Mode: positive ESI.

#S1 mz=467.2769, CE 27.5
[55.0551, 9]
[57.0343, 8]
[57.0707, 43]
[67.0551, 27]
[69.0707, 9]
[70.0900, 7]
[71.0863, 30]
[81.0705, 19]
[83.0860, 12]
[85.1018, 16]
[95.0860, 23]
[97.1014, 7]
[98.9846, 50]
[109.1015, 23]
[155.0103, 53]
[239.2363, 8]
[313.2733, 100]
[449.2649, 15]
Tentative composition C22H44O8P+. Likely class: Glycerophospholipids. Confidence 0.68.
Peak formulas, by exact mass: 55.0551 C4H7+; 57.0343 C3H5O+; 57.0707 C4H9+; 67.0551 C5H7+; 69.0707 C5H9+; 71.0863 C5H11+; 81.0705 C6H9+; 83.0860 C6H11+; 85.1018 C6H13+; 95.0860 C7H11+; 97.1014 C7H13+; 98.9846 H4O4P+; 109.1015 C8H13+; 155.0103 C3H8O5P+; 239.2363 C16H31O+; 313.2733 C19H37O3+; 449.2649 C22H42O7P+ (loss of H2O)

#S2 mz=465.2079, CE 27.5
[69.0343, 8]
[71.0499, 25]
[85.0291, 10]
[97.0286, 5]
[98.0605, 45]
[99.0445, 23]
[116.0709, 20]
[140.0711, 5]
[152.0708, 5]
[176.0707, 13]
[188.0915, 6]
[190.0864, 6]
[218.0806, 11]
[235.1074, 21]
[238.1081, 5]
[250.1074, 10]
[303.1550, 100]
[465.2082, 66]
Tentatively COC1=C(NC(CCC(N)=O)COC2OC(CO)C(O)C(O)C2O)CC(O)(CO)CC1=O or a related isomer (C19H32N2O11, [M+H]+). Confidence 0.51.
Candidates for C19H32N2O11 [M+H]+, with the chance of each: COC1=C(NC(CCC(N)=O)COC2OC(CO)C(O)C(O)C2O)CC(O)(CO)CC1=O: 26%; COC1=C(NC(CCC(N)=O)COC2C(CO)OC(O)C(O)C2O)CC(O)(CO)CC1=O: 13%; not listed: 61%
Peak formulas, by exact mass: 69.0343 C4H5O+; 71.0499 C4H7O+; 85.0291 C4H5O2+; 97.0286 C5H5O2+; 98.0605 C5H8NO+; 99.0445 C5H7O2+; 116.0709 C5H10NO2+; 140.0711 C7H10NO2+; 152.0708 C8H10NO2+; 176.0707 C10H10NO2+; 188.0915 C8H14NO4+; 190.0864 C11H12NO2+; 218.0806 C12H12NO3+; 235.1074 C12H15N2O3+; 238.1081 C12H16NO4+; 250.1074 C13H16NO4+; 303.1550 C13H23N2O6+; 465.2082 precursor

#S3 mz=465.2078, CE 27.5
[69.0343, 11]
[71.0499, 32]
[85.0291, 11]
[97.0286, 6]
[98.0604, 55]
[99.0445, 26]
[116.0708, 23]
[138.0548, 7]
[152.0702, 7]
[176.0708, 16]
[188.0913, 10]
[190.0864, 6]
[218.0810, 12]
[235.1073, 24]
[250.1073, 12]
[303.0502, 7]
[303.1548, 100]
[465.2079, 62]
Tentatively COC1=C(NC(CCC(N)=O)COC2OC(CO)C(O)C(O)C2O)CC(O)(CO)CC1=O or a related isomer (C19H32N2O11, [M+H]+). Confidence 0.51.
Candidates for C19H32N2O11 [M+H]+, with the chance of each: COC1=C(NC(CCC(N)=O)COC2OC(CO)C(O)C(O)C2O)CC(O)(CO)CC1=O: 26%; COC1=C(NC(CCC(N)=O)COC2C(CO)OC(O)C(O)C2O)CC(O)(CO)CC1=O: 13%; not listed: 61%
Peak formulas, by exact mass: 69.0343 C4H5O+; 71.0499 C4H7O+; 85.0291 C4H5O2+; 97.0286 C5H5O2+; 98.0604 C5H8NO+; 99.0445 C5H7O2+; 116.0708 C5H10NO2+; 138.0548 C7H8NO2+; 152.0702 C8H10NO2+; 176.0708 C10H10NO2+; 188.0913 C8H14NO4+; 190.0864 C11H12NO2+; 218.0810 C12H12NO3+; 235.1073 C12H15N2O3+; 250.1073 C13H16NO4+; 303.1548 C13H23N2O6+; 465.2079 precursor

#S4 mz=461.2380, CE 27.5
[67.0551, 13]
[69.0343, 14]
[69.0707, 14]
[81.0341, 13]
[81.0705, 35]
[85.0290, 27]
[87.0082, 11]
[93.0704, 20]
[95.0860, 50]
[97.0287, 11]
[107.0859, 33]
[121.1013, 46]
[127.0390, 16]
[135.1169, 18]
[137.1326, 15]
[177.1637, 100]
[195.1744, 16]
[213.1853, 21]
Mass differences fit C12H20O10 to 137.1326. Fragments with one fitting formula: 137.1326 C10H17+, 135.1169 C10H15+, 127.0390 C6H7O3+, 121.1013 C9H13+, 107.0859 C8H11+, 97.0287 C5H5O2+, 95.0860 C7H11+, 93.0704 C7H9+, 87.0082 C3H3O3+, 81.0341 C5H5O+.

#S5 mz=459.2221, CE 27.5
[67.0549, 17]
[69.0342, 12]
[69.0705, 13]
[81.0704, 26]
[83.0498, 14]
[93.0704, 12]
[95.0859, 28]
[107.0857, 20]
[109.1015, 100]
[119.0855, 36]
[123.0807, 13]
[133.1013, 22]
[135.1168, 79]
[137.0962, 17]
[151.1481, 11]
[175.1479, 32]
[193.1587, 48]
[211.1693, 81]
Tentatively CC1=CC(=O)CC(C)(C)C1CCC(C)OC1OC(COC(=O)CC(=O)O)C(O)C(O)C1O or a related isomer (C22H34O10, [M+H]+). Likely class: Fatty Acyls. Confidence 0.67.
Candidates for C22H34O10 [M+H]+, with the chance of each: CC1=CC(=O)CC(C)(C)C1CCC(C)OC1OC(COC(=O)CC(=O)O)C(O)C(O)C1O: 67%; not listed: 33%
Peak formulas, by exact mass: 67.0549 C5H7+; 69.0342 C4H5O+; 69.0705 C5H9+; 81.0704 C6H9+; 83.0498 C5H7O+; 93.0704 C7H9+; 95.0859 C7H11+; 107.0857 C8H11+; 109.1015 C8H13+; 119.0855 C9H11+; 123.0807 C8H11O+; 133.1013 C10H13+; 135.1168 C10H15+; 137.0962 C9H13O+; 151.1481 C11H19+; 175.1479 C13H19+; 193.1587 C13H21O+; 211.1693 C13H23O2+

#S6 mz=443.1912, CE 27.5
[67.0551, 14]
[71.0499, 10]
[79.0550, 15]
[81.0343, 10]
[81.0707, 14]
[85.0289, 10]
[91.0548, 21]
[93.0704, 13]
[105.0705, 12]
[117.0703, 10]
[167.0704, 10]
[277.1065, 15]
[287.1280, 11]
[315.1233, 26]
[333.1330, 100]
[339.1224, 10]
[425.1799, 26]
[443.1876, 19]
Likely formula C21H30O10 ([M+H]+, ion C21H31O10+). Confidence 0.87.
Peak formulas, by exact mass: 67.0551 C5H7+; 71.0499 C4H7O+; 79.0550 C6H7+; 81.0343 C5H5O+; 81.0707 C6H9+; 85.0289 C4H5O2+; 91.0548 C7H7+; 93.0704 C7H9+; 105.0705 C8H9+; 117.0703 C9H9+; 167.0704 C9H11O3+; 277.1065 C15H17O5+; 315.1233 C18H19O5+; 333.1330 C18H21O6+; 339.1224 C20H19O5+; 425.1799 C21H29O9+ (loss of H2O); 443.1876 precursor

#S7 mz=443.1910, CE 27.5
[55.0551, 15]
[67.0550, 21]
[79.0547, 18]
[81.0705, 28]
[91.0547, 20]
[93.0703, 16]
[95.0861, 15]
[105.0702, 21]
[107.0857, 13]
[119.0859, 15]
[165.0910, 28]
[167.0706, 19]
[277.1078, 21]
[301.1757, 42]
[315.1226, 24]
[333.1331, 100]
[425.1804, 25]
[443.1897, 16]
Likely formula C21H30O10 ([M+H]+, ion C21H31O10+). Confidence 0.84.
Peak formulas, by exact mass: 55.0551 C4H7+; 67.0550 C5H7+; 79.0547 C6H7+; 81.0705 C6H9+; 91.0547 C7H7+; 93.0703 C7H9+; 95.0861 C7H11+; 105.0702 C8H9+; 107.0857 C8H11+; 119.0859 C9H11+; 165.0910 C10H13O2+; 167.0706 C9H11O3+; 277.1078 C15H17O5+; 315.1226 C18H19O5+; 333.1331 C18H21O6+; 425.1804 C21H29O9+ (loss of H2O); 443.1897 precursor

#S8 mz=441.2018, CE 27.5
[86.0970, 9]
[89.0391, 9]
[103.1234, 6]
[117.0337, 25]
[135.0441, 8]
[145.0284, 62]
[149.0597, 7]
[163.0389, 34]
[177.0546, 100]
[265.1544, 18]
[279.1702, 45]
Likely Diferuloyl putrescine, COc1cc(C=CC(=O)NCCCCNC(=O)C=Cc2ccc(O)c(OC)c2)ccc1O (C24H28N2O6, [M+H]+). Likely class: Cinnamic acids and derivatives. Confidence 0.82.
Candidates for C24H28N2O6 [M+H]+, with the chance of each: Diferuloyl putrescine, COc1cc(C=CC(=O)NCCCCNC(=O)C=Cc2ccc(O)c(OC)c2)ccc1O: 82%; not listed: 18%
Peak formulas, by exact mass: 86.0970 C5H12N+; 89.0391 C7H5+; 103.1234 C5H15N2+; 117.0337 C8H5O+; 135.0441 C8H7O2+; 145.0284 C9H5O2+; 149.0597 C9H9O2+ (piece *C=Cc1ccc(O)c(OC)c1); 163.0389 C9H7O3+ caffeoyl acylium; 177.0546 C10H9O3+ feruloyl acylium; 265.1544 C14H21N2O3+ (piece *NCCCCNC(=O)C=Cc1ccc(O)c(OC)c1); 279.1702 C15H23N2O3+

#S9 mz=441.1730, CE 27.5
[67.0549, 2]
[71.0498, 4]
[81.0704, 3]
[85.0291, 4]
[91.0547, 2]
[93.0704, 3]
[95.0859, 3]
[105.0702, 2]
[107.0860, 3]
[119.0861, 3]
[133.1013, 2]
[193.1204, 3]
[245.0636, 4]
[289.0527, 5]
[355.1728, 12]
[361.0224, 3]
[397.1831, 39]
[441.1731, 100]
Tentative composition C19H30NaO10+. This spectrum alone may not be enough to confirm it. Confidence 0.62.
Peak formulas, by exact mass: 67.0549 C5H7+; 71.0498 C4H7O+; 81.0704 C6H9+; 85.0291 C4H5O2+; 91.0547 C7H7+; 93.0704 C7H9+; 95.0859 C7H11+; 105.0702 C8H9+; 107.0860 C8H11+; 119.0861 C9H11+; 133.1013 C10H13+; 193.1204 C10H18NaO2+; 245.0636 C8H14NaO7+; 289.0527 C9H14NaO9+; 355.1728 C16H28NaO7+ (loss of C3H2O3); 397.1831 C18H30NaO8+ (loss of CO2); 441.1731 precursor

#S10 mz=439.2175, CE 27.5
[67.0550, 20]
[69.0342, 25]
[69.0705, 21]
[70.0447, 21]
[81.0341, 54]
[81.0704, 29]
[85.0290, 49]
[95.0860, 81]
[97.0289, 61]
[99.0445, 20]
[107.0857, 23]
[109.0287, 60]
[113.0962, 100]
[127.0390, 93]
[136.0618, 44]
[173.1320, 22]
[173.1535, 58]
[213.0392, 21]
Fragments with one fitting formula: 173.1535 C10H21O2+, 173.1320 C13H17+, 136.0618 C5H6N5+, 127.0390 C6H7O3+, 113.0962 C7H13O+, 109.0287 C6H5O2+, 107.0857 C8H11+, 99.0445 C5H7O2+, 97.0289 C5H5O2+, 95.0860 C7H11+, 85.0290 C4H5O2+, 81.0704 C6H9+. Commonly read as 136.0618 (protonated adenine), though other structures fit.

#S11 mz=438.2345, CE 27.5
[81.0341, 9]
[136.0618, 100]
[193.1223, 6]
Likely formula C20H31N5O6 ([M+H]+, ion C20H32N5O6+). Confidence 0.83.
Peak formulas, by exact mass: 81.0341 C5H5O+; 136.0618 C5H6N5+; 193.1223 C12H17O2+

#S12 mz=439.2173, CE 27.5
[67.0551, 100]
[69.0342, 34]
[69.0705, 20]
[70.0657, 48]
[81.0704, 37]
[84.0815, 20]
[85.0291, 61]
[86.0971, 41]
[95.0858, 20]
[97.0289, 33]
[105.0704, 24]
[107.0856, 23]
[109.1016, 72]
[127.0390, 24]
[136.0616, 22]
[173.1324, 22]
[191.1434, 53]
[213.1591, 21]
Fragments with one fitting formula: 173.1324 C13H17+, 136.0616 C5H6N5+, 127.0390 C6H7O3+, 109.1016 C8H13+, 107.0856 C8H11+, 105.0704 C8H9+, 97.0289 C5H5O2+, 95.0858 C7H11+, 81.0704 C6H9+, 70.0657 C4H8N+, 69.0705 C5H9+. Commonly read as 136.0616 (protonated adenine), 70.0657 (proline immonium), though other structures fit.

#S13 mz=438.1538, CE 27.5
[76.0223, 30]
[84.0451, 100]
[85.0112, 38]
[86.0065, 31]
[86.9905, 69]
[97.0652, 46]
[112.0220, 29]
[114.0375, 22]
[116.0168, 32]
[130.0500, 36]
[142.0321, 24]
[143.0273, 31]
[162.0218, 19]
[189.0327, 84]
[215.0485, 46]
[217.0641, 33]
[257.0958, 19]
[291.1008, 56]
Likely formula C16H27N3O9S ([M+H]+, ion C16H28N3O9S+). Confidence 0.77.
Peak formulas, by exact mass: 76.0223 C2H6NS+; 84.0451 C4H6NO+; 85.0112 C4H5S+; 86.0065 C3H4NS+; 86.9905 C3H3OS+; 97.0652 C6H9O+; 112.0220 C5H6NS+; 114.0375 C5H8NS+; 116.0168 C4H6NOS+; 130.0500 C5H8NO3+; 142.0321 C6H8NOS+; 143.0273 C5H7N2OS+; 162.0218 C5H8NO3S+; 257.0958 C11H17N2O3S+; 291.1008 C11H19N2O5S+

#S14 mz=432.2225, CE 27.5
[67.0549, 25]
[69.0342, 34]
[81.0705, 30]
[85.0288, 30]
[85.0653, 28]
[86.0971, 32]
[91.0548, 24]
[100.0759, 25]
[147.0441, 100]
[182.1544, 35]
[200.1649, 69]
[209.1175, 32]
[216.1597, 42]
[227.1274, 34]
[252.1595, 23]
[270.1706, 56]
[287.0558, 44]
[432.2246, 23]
Mass differences fit C6H10O5 to 270.1706, C6H12O6 to 252.1595. Fragments with one fitting formula: 100.0759 C5H10NO+, 91.0548 C7H7+, 85.0653 C5H9O+, 85.0288 C4H5O2+, 81.0705 C6H9+. Commonly read as 91.0548 (benzyl or tropylium), though other structures fit.

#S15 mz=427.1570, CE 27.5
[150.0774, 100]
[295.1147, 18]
Tentatively CC(O)C(NC(=O)N(C)c1ncnc2c1ncn2C1OC(CO)C(O)C1O)C(=O)O (C16H22N6O8, [M+H]+). Confidence 0.51.
Candidates for C16H22N6O8 [M+H]+, with the chance of each: CC(O)C(NC(=O)N(C)c1ncnc2c1ncn2C1OC(CO)C(O)C1O)C(=O)O: 51%; not listed: 49%
Peak formulas, by exact mass: 150.0774 C6H8N5+; 295.1147 C11H15N6O4+

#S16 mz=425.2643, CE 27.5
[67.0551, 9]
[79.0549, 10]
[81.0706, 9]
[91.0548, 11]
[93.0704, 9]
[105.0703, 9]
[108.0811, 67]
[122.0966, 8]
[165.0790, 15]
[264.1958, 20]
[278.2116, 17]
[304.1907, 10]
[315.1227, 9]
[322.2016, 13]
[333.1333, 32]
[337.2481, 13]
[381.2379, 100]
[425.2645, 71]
Tentative composition C22H37N2O6+. Confidence 0.52.
Peak formulas, by exact mass: 67.0551 C5H7+; 79.0549 C6H7+; 81.0706 C6H9+; 91.0548 C7H7+; 93.0704 C7H9+; 105.0703 C8H9+; 108.0811 C7H10N+; 122.0966 C8H12N+; 165.0790 C9H11NO2+•; 264.1958 C16H26NO2+; 278.2116 C17H28NO2+; 304.1907 C18H26NO3+; 322.2016 C18H28NO4+; 337.2481 C19H33N2O3+ (loss of C3H4O3); 381.2379 C20H33N2O5+ (loss of C2H4O); 425.2645 precursor

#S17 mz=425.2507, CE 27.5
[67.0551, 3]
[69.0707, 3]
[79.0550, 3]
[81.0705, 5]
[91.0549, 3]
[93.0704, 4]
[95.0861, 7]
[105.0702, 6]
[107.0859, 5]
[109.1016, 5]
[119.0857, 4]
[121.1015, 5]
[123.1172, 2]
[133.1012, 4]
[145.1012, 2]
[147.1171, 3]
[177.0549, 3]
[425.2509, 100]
Fragments with one fitting formula: 147.1171 C11H15+, 145.1012 C11H13+, 133.1012 C10H13+, 123.1172 C9H15+, 121.1015 C9H13+, 119.0857 C9H11+, 109.1016 C8H13+, 107.0859 C8H11+, 105.0702 C8H9+, 95.0861 C7H11+, 93.0704 C7H9+.

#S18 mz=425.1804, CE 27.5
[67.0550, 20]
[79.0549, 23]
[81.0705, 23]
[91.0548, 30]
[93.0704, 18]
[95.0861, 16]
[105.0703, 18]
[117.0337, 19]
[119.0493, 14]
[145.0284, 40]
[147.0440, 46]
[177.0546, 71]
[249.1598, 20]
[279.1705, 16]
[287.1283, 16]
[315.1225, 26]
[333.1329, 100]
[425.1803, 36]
Likely formula C21H28O9 ([M+H]+, ion C21H29O9+). Confidence 0.78.
Peak formulas, by exact mass: 67.0550 C5H7+; 79.0549 C6H7+; 81.0705 C6H9+; 91.0548 C7H7+; 93.0704 C7H9+; 95.0861 C7H11+; 105.0703 C8H9+; 117.0337 C8H5O+; 119.0493 C8H7O+; 145.0284 C9H5O2+; 147.0440 C9H7O2+; 177.0546 C10H9O3+; 287.1283 C17H19O4+; 315.1225 C18H19O5+; 333.1329 C18H21O6+ (loss of C3H8O3); 425.1803 precursor

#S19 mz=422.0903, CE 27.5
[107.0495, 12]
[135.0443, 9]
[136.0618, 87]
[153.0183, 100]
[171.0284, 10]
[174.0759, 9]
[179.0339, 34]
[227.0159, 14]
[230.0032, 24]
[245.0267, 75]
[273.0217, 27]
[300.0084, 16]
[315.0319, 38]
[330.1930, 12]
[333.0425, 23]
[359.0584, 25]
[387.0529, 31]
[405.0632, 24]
Mass differences fit NH3 to 405.0632, H2O + NH3 to 387.0529. Fragments with one fitting formula: 136.0618 C5H6N5+, 107.0495 C7H7O+. Commonly read as 136.0618 (protonated adenine), though other structures fit.

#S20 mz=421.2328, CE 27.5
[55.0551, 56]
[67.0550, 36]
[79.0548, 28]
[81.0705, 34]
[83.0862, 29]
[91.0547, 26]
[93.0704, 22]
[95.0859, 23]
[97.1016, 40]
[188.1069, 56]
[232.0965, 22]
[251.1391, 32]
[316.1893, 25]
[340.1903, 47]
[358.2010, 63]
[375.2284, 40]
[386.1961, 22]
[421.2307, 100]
Mass differences fit H2O + NH3 to 386.1961, CH2O2 to 375.2284. Fragments with one fitting formula: 97.1016 C7H13+, 95.0859 C7H11+, 93.0704 C7H9+, 91.0547 C7H7+, 79.0548 C6H7+. Commonly read as 91.0547 (benzyl or tropylium), though other structures fit.

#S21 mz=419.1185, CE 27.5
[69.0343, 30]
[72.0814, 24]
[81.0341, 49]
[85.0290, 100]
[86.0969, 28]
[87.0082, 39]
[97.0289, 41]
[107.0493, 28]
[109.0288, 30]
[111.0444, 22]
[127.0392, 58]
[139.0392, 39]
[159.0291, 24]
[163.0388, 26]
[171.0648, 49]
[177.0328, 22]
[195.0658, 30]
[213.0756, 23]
Fragments with one fitting formula: 159.0291 C6H7O5+, 139.0392 C7H7O3+, 127.0392 C6H7O3+, 111.0444 C6H7O2+, 109.0288 C6H5O2+, 107.0493 C7H7O+, 97.0289 C5H5O2+, 87.0082 C3H3O3+, 86.0969 C5H12N+. Commonly read as 86.0969 (leucine or isoleucine immonium), though other structures fit.

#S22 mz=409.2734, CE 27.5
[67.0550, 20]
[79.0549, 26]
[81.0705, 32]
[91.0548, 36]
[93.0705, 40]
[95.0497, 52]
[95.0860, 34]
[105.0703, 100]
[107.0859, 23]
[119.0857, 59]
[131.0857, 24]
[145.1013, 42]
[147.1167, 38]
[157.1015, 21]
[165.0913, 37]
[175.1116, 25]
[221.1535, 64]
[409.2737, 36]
Likely formula C27H36O3 ([M+H]+, ion C27H37O3+). Confidence 0.81.
Candidates for C27H36O3 [M+H]+, with the chance of each: Apo-10'-violaxanthal, CC(C=CC=O)=CC=CC=C(C)C=CC=C(C)C=CC12OC1(C)CC(O)CC2(C)C: 23%; CC(C=CC=O)=CC=CC=C(C)C=CC=C(C)C1C=C2C(C)(C)CC(O)CC2(C)O1 (in silico): 5%; CC(=O)CCCC(C)(C)C(=O)C=CC(C)=CC=CC(C)=CC=CC=C(C)C=CC=O: 3%; not listed: 69%
Peak formulas, by exact mass: 67.0550 C5H7+; 79.0549 C6H7+; 81.0705 C6H9+; 91.0548 C7H7+; 93.0705 C7H9+; 95.0497 C6H7O+; 95.0860 C7H11+; 105.0703 C8H9+; 107.0859 C8H11+; 119.0857 C9H11+; 131.0857 C10H11+; 145.1013 C11H13+; 147.1167 C11H15+; 157.1015 C12H13+; 165.0913 C10H13O2+; 175.1116 C12H15O+; 221.1535 C14H21O2+; 409.2737 precursor

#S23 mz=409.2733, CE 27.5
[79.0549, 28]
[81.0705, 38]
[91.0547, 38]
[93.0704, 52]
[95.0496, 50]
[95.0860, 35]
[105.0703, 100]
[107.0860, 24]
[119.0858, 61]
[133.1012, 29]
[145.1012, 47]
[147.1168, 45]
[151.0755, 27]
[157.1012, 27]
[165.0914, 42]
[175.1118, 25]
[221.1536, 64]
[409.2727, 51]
Likely formula C27H36O3 ([M+H]+, ion C27H37O3+). Confidence 0.81.
Candidates for C27H36O3 [M+H]+, with the chance of each: Apo-10'-violaxanthal, CC(C=CC=O)=CC=CC=C(C)C=CC=C(C)C=CC12OC1(C)CC(O)CC2(C)C: 23%; CC(C=CC=O)=CC=CC=C(C)C=CC=C(C)C1C=C2C(C)(C)CC(O)CC2(C)O1 (in silico): 5%; CC(=O)CCCC(C)(C)C(=O)C=CC(C)=CC=CC(C)=CC=CC=C(C)C=CC=O: 3%; not listed: 69%
Peak formulas, by exact mass: 79.0549 C6H7+; 81.0705 C6H9+; 91.0547 C7H7+; 93.0704 C7H9+; 95.0496 C6H7O+; 95.0860 C7H11+; 105.0703 C8H9+; 107.0860 C8H11+; 119.0858 C9H11+; 133.1012 C10H13+; 145.1012 C11H13+; 147.1168 C11H15+; 151.0755 C9H11O2+; 157.1012 C12H13+; 165.0914 C10H13O2+; 175.1118 C12H15O+; 221.1536 C14H21O2+; 409.2727 precursor

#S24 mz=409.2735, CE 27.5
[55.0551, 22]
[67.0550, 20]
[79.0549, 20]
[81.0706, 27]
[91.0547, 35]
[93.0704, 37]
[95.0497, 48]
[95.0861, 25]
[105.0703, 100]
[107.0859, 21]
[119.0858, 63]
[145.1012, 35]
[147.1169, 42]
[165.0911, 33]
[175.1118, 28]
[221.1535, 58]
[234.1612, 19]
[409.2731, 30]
Likely formula C27H36O3 ([M+H]+, ion C27H37O3+). Confidence 0.81.
Candidates for C27H36O3 [M+H]+, with the chance of each: Apo-10'-violaxanthal, CC(C=CC=O)=CC=CC=C(C)C=CC=C(C)C=CC12OC1(C)CC(O)CC2(C)C: 23%; CC(C=CC=O)=CC=CC=C(C)C=CC=C(C)C1C=C2C(C)(C)CC(O)CC2(C)O1 (in silico): 5%; CC(=O)CCCC(C)(C)C(=O)C=CC(C)=CC=CC(C)=CC=CC=C(C)C=CC=O: 3%; not listed: 69%
Peak formulas, by exact mass: 55.0551 C4H7+; 67.0550 C5H7+; 79.0549 C6H7+; 81.0706 C6H9+; 91.0547 C7H7+; 93.0704 C7H9+; 95.0497 C6H7O+; 95.0861 C7H11+; 105.0703 C8H9+; 107.0859 C8H11+; 119.0858 C9H11+; 145.1012 C11H13+; 147.1169 C11H15+; 165.0911 C10H13O2+; 175.1118 C12H15O+; 221.1535 C14H21O2+; 234.1612 C15H22O2+•; 409.2731 precursor

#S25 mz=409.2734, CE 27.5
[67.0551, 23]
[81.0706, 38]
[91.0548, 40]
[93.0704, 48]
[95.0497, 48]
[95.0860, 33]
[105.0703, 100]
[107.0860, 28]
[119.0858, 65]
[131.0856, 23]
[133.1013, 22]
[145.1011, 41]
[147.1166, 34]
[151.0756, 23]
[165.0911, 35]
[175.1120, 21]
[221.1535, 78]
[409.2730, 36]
Likely formula C27H36O3 ([M+H]+, ion C27H37O3+). Confidence 0.81.
Candidates for C27H36O3 [M+H]+, with the chance of each: Apo-10'-violaxanthal, CC(C=CC=O)=CC=CC=C(C)C=CC=C(C)C=CC12OC1(C)CC(O)CC2(C)C: 23%; CC(C=CC=O)=CC=CC=C(C)C=CC=C(C)C1C=C2C(C)(C)CC(O)CC2(C)O1 (in silico): 5%; CC(=O)CCCC(C)(C)C(=O)C=CC(C)=CC=CC(C)=CC=CC=C(C)C=CC=O: 3%; not listed: 69%
Peak formulas, by exact mass: 67.0551 C5H7+; 81.0706 C6H9+; 91.0548 C7H7+; 93.0704 C7H9+; 95.0497 C6H7O+; 95.0860 C7H11+; 105.0703 C8H9+; 107.0860 C8H11+; 119.0858 C9H11+; 131.0856 C10H11+; 133.1013 C10H13+; 145.1011 C11H13+; 147.1166 C11H15+; 151.0756 C9H11O2+; 165.0911 C10H13O2+; 175.1120 C12H15O+; 221.1535 C14H21O2+; 409.2730 precursor

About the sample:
Source given for the study: Sesbania cannabina
Instrument: Q Exactive
Title: Reference metabolome of Sesbania cannabina, several tissues, redundant spectra removed
